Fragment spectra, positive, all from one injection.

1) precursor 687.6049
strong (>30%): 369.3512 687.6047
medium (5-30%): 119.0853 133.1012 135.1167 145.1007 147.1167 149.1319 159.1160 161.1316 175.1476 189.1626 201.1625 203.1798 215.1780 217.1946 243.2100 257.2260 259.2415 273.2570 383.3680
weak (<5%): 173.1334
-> [M+H]+ of C48H78O2; probably SE 28:1/20:4, CCCCCC=CCC=CCC=CCC=CCCCC(=O)OC1CCC2(C)C(=CCC3C2CCC2(C)C(C(C)CCC(C)C(C)C)CCC32)C1 or a near isomer. Retention time: 10.8 min.
Possible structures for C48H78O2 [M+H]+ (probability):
  SE 28:1/20:4, CCCCCC=CCC=CCC=CCC=CCCCC(=O)OC1CCC2(C)C(=CCC3C2CCC2(C)C(C(C)CCC(C)C(C)C)CCC32)C1 (38%)
  C=C(CCC(C)C1CCC2(C)C3CCC4C(C)C(OC(=O)CCCCCCCC=CCC=CCC=CCC)CCC45CC35CCC12C)C(C)C (9%)
  CCCCCC=CCC=CCC=CCCCCCCC(=O)OC1CCC2(C)C(=CCC3C2CCC2(C)C(C(C)C=CC(C)C(C)C)CCC32)C1 (3%)
  not listed (50%)

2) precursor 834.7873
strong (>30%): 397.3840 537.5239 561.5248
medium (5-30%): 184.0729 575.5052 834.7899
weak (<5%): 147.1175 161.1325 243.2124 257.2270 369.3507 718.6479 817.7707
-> Best ion formula, uncertain: C53H104NO5+. Retention time: 10.8 min.

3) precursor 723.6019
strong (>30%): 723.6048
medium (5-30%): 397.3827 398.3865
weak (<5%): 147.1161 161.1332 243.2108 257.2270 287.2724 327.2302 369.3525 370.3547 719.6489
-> Likely the lipid CE 22:4 (C49H80O2, [M+Na]+). This ion alone may not settle the call. Retention time: 10.9 min.

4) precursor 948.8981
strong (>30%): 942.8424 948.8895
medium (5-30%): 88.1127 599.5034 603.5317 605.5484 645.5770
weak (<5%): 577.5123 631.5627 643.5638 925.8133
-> Ion formula C60H118NO6+; adduct and structure open. This scan alone may not settle the call. Retention time: 10.9 min.

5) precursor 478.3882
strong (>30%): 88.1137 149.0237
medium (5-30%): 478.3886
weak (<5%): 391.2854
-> Best ion formula, uncertain: C29H52NO4+. Some main peaks are unassigned, so the spectrum may be mixed. Retention time: 10.9 min.

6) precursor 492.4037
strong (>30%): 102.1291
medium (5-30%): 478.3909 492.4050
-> Best ion formula, uncertain: C30H54NO4+. This scan alone may not settle the call. Retention time: 10.9 min.

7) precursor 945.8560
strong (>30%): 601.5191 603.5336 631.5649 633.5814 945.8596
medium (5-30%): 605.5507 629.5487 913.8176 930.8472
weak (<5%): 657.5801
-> Best ion formula, uncertain: C59H113N2O6+. This ion alone may not settle the call. Retention time: 10.9 min.

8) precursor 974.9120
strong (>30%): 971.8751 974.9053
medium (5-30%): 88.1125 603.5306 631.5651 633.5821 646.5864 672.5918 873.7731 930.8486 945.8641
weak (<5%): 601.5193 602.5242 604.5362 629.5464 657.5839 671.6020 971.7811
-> Best ion formula, uncertain: C62H120NO6+. Retention time: 10.9 min.

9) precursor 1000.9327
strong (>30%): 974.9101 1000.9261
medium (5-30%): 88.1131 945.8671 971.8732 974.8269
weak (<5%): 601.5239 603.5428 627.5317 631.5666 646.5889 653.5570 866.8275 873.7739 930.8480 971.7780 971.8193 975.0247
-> Best ion formula, uncertain: C64H122NO6+. Retention time: 11.0 min.

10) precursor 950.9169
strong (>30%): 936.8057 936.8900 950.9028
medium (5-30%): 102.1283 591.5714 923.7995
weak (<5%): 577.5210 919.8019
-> Best ion formula, uncertain: C60H120NO6+. This scan alone may not settle the call. Retention time: 11.0 min.

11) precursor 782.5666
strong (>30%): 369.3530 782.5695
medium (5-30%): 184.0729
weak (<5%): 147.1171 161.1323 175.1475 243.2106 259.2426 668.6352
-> Ion C44H81NO8P+, likely [M+H]+ of C44H80NO8P; structure open. Retention time: 11.0 min.

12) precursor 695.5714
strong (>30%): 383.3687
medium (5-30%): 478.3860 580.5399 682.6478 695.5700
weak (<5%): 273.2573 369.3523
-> Likely the lipid CE 20:4 (C47H76O2, [M+Na]+). This scan alone may not settle the call. Retention time: 11.2 min.

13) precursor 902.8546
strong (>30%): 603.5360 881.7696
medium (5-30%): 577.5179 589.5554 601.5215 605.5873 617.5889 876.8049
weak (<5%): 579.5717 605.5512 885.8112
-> Best ion formula, uncertain: C58H112NO5+. Retention time: 11.2 min.

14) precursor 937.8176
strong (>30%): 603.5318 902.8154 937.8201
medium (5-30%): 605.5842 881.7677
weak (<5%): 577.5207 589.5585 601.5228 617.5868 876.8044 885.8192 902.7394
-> Ion formula C59H110NaO6+; adduct and structure open. This ion alone may not settle the call. Retention time: 11.2 min.

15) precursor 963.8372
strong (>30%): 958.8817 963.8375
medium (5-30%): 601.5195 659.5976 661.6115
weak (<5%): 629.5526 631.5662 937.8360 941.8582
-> Best ion formula, uncertain: C61H112NaO6+. Retention time: 11.2 min.

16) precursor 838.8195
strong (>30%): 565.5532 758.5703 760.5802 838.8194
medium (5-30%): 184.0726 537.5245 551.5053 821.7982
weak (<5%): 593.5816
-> Precursor loses NH3 to 821.7982. Ion formula C53H108NO5+; adduct and structure open. This scan alone may not settle the call. Retention time: 11.3 min.

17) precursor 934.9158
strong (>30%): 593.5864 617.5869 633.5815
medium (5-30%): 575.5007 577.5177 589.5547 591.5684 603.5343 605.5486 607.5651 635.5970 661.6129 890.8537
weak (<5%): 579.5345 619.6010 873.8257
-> Best ion formula, uncertain: C60H120NO5+. Retention time: 11.3 min.

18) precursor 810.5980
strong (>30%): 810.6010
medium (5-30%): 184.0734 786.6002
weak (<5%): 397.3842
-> Best ion formula, uncertain: C46H85NO8P+. Retention time: 11.3 min.

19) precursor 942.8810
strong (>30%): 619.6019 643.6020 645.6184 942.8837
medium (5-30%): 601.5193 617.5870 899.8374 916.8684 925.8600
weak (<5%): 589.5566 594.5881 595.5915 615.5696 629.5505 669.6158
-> Precursor loses NH3 to 925.8600. Best ion formula, uncertain: C61H116NO5+. Retention time: 11.3 min.

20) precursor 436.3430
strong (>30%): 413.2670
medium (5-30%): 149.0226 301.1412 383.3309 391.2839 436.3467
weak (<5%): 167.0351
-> Ion formula C26H46NO4+; adduct and structure open. This scan alone may not settle the call. Some main peaks are unassigned, so the spectrum may be mixed. Retention time: 11.3 min.

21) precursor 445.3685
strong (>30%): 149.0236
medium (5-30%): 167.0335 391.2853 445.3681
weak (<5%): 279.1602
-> Best ion formula, uncertain: C29H49O3+. Retention time: 11.5 min.

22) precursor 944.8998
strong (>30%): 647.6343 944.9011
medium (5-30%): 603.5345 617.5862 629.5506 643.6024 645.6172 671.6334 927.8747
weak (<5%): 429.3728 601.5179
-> Precursor loses NH3 to 927.8747. Best ion formula, uncertain: C61H118NO5+. Likely class: Glycerolipids. Retention time: 11.6 min.

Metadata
Species: Mus musculus
Preparation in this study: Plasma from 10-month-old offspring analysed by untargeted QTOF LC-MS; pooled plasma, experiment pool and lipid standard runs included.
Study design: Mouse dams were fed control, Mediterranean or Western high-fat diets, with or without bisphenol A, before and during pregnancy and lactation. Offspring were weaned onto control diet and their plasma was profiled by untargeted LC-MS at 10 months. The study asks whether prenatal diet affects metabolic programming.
Treatment: maternal Western diet plus BPA
Material: plasma
Time: 10 months
Dataset: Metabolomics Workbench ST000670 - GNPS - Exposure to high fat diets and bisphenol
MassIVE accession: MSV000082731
